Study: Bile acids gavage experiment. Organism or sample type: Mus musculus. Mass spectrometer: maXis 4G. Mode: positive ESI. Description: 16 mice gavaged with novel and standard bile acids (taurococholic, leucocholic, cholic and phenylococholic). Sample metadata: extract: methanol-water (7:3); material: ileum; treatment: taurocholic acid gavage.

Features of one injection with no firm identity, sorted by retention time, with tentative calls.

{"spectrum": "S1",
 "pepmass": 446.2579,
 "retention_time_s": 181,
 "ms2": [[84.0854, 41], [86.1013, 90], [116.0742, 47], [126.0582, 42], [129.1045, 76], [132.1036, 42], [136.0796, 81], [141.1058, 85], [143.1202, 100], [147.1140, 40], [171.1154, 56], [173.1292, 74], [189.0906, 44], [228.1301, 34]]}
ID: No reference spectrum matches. Formula: undetermined. Small ions: 173.1292 C8H17N2O2+.

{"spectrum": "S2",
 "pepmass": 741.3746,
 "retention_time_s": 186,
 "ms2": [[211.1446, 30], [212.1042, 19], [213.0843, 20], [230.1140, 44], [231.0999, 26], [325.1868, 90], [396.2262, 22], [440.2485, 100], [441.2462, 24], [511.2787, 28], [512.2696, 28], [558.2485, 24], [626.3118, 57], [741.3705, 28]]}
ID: Tentative composition C32H53N8O12+.

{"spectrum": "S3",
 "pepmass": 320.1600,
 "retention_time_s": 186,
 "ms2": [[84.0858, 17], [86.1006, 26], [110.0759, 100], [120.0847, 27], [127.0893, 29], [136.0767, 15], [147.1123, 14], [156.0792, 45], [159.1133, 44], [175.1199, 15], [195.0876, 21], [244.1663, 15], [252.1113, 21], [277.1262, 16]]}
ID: Tentative composition C13H26N3O4S+. The call may need more than this one scan.

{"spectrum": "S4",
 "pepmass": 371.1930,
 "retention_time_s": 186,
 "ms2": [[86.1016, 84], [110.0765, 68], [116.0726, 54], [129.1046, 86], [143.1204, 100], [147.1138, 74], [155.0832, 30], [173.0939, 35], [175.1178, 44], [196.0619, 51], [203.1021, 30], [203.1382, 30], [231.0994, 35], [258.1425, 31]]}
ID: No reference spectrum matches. Formula: undetermined. Small ions: 147.1138 C6H15N2O2+.

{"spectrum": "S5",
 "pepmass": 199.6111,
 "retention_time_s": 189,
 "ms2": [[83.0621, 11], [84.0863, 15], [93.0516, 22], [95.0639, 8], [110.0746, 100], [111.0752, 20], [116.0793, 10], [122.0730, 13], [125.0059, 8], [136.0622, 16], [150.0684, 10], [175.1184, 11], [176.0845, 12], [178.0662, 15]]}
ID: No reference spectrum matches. Formula: undetermined.

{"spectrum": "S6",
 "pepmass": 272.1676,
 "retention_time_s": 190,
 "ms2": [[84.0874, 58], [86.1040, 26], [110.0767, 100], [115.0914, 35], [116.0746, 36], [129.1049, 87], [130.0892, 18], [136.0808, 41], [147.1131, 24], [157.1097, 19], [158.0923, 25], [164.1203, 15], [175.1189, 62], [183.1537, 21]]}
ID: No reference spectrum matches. Formula: undetermined. Small ions: 147.1131 C6H15N2O2+.

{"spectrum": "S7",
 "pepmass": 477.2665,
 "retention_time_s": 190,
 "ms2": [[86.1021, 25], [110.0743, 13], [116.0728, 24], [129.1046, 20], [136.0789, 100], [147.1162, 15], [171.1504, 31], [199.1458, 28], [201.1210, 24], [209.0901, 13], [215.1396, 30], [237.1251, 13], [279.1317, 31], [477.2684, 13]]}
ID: Ion C24H37N4O6+, likely [M+H]+ of C24H36N4O6; structure open.

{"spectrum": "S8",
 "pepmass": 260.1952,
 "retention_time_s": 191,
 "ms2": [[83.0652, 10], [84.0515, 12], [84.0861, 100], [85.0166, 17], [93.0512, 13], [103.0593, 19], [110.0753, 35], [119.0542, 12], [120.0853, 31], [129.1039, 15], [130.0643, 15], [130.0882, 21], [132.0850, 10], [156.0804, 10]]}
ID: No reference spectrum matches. Formula: undetermined.

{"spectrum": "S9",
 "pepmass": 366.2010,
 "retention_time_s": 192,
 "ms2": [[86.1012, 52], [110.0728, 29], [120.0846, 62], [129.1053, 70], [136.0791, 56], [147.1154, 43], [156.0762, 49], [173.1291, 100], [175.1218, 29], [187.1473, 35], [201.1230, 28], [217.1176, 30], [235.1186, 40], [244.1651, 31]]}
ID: Tentative composition C18H28N3O5+. This scan alone may not settle the call.

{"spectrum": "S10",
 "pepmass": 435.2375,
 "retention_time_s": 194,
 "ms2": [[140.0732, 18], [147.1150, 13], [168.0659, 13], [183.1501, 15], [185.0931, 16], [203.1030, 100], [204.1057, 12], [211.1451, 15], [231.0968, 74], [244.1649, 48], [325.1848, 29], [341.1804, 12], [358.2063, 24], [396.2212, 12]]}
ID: Probably not a sample metabolite as such: magnesium adduct ion, MgC15H38N3O8Na+.

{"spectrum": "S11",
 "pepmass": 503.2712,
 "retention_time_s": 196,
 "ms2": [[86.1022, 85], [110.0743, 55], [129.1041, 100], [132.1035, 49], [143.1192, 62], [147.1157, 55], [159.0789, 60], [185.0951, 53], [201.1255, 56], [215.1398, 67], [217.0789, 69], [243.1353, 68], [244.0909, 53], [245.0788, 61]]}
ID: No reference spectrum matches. Formula: undetermined.

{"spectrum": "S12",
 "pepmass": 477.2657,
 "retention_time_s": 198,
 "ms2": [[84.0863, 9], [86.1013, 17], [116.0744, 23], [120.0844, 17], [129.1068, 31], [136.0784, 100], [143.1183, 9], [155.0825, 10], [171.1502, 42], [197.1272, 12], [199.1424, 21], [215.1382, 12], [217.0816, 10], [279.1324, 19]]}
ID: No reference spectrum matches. Formula: undetermined. Small ions: 171.1502 C9H19N2O+, 155.0825 C7H11N2O2+, 143.1183 C7H15N2O+.

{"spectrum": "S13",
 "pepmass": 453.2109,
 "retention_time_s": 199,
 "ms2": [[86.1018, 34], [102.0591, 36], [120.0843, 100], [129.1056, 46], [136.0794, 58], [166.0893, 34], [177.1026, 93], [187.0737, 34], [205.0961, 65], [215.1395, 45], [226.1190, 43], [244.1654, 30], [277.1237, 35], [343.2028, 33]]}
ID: Tentative composition C24H29N4O5+.

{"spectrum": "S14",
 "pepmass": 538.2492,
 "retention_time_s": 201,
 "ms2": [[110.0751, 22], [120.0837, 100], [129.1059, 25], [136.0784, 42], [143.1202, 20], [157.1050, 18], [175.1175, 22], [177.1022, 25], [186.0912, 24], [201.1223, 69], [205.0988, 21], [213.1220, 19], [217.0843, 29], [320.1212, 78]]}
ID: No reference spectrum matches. Formula: undetermined.

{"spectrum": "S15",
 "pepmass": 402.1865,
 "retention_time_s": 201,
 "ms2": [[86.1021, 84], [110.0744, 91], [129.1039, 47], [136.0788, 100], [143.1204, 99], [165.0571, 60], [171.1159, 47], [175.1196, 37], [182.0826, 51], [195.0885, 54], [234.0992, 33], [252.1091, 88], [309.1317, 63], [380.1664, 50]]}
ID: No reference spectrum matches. Formula: undetermined.

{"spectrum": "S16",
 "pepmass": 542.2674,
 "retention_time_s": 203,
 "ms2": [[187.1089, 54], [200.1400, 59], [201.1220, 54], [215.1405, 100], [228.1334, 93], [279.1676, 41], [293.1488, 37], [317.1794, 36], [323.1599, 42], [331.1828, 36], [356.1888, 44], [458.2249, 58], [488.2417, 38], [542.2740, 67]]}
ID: Ion C25H40N3O10+, likely [M+H]+ of C25H39N3O10; structure open. This scan alone may not settle the call.
Structure candidates for C25H39N3O10 [M+H]+, most likely first: CC(C)CC(NC(=O)C(NCC(=O)C(O)C(O)C(O)CO)C(C)O)C(=O)NC(Cc1ccccc1)C(=O)O (in silico): 15% | none of these: 85%

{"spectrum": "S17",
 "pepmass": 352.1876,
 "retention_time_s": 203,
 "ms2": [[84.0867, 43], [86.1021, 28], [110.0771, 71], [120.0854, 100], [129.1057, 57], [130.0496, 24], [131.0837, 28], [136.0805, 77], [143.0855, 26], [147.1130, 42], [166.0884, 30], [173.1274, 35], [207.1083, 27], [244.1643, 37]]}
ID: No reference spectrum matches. Formula: undetermined. Small ions: 147.1130 C6H15N2O2+, 143.0855 C11H11+, 130.0496 C5H8NO3+.

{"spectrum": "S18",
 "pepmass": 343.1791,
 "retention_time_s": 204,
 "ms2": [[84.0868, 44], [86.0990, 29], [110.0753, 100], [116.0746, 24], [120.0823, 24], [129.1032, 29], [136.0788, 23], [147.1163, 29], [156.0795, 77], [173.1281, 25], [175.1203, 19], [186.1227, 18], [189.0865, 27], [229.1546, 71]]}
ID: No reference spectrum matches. Formula: undetermined. Small ions: 129.1032 C6H13N2O+.

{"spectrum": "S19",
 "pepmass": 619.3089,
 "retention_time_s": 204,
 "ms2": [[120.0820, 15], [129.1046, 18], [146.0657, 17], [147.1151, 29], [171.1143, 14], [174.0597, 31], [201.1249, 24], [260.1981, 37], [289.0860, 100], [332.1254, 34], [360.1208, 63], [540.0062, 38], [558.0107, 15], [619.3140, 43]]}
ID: Tentative composition C26H47N6O9S+. This scan alone may not settle the call.

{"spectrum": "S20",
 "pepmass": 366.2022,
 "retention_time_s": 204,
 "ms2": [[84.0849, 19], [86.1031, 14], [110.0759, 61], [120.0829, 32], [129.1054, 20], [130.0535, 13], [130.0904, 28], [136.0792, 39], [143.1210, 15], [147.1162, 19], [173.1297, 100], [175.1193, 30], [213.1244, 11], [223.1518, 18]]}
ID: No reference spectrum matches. Formula: undetermined.

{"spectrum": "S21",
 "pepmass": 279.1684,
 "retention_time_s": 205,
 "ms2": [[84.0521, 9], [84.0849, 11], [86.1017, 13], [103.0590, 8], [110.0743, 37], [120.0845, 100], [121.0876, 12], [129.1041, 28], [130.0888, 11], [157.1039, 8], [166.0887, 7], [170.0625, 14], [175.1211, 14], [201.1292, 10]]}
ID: The ion is C15H23N2O3+. Much of the strong signal is not assigned to this ion.

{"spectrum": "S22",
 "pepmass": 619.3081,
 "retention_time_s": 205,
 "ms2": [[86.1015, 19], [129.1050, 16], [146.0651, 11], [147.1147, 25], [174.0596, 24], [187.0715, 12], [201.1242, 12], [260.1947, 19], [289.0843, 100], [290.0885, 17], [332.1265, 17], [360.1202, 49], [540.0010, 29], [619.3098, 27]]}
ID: Ion C26H47N6O9S+, likely [M+H]+ of C26H46N6O9S; structure open. This scan alone may not settle the call.

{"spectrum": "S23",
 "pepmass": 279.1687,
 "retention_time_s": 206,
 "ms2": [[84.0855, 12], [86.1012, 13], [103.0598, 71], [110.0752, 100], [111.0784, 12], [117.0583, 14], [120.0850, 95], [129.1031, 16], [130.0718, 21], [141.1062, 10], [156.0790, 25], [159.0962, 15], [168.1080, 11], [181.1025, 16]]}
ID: Tentative composition C15H23N2O3+. Much of the strong signal is not assigned to this ion.

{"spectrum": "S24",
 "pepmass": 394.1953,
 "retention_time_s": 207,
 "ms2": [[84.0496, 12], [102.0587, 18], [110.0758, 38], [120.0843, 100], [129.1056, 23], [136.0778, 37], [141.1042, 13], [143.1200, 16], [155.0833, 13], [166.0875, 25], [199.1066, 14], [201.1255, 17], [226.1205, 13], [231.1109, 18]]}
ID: Tentative composition C19H28N3O6+. Much of the strong signal is not assigned to this ion.

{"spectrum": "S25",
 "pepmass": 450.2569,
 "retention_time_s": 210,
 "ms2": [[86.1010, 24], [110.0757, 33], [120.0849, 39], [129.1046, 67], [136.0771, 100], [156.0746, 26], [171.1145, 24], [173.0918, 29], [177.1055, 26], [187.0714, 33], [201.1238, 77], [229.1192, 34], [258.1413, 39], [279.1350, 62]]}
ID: Tentative composition C21H41NO7P+. The call may need more than this one scan.

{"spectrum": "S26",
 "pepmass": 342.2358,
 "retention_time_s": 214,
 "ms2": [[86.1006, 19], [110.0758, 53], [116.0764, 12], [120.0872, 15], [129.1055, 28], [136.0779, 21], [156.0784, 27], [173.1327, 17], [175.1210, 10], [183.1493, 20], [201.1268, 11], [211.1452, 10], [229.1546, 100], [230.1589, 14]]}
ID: Tentative composition C17H32N3O4+.
Structure candidates for C17H31N3O4 [M+H]+, most likely first: diprotin A, CCC(C)C(N)C(=O)N1CCCC1C(=O)NC(C(=O)O)C(C)CC: 24% | CC(C)CC(N)C(=O)N1CCC(C(=O)NC(C(=O)O)C(C)C)CC1: 5% | Leu-Pro-Ile, CCC(C)C(NC(=O)C1CCCN1C(=O)C(N)CC(C)C)C(=O)O: 4% | none of these: 67%

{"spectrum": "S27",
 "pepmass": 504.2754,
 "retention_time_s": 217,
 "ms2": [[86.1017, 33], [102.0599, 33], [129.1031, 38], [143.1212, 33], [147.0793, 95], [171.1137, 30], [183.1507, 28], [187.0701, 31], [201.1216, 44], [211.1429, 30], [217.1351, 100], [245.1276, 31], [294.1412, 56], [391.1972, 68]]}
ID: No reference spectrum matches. Formula: undetermined. Small ions: 171.1137 C8H15N2O2+, 129.1031 C6H13N2O+.

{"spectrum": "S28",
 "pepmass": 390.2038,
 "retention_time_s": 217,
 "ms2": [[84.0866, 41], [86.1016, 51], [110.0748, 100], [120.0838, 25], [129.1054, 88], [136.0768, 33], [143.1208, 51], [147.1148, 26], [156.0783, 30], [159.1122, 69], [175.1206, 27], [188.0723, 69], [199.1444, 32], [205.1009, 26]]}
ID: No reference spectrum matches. Formula: undetermined. Small ions: 136.0768 C8H10NO+.

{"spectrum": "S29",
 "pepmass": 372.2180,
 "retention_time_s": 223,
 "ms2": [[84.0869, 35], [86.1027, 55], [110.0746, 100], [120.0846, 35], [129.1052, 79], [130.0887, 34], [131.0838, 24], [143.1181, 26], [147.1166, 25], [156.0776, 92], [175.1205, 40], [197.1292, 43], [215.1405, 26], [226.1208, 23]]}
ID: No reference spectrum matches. Formula: undetermined. Small ions: 156.0776 C6H10N3O2+.
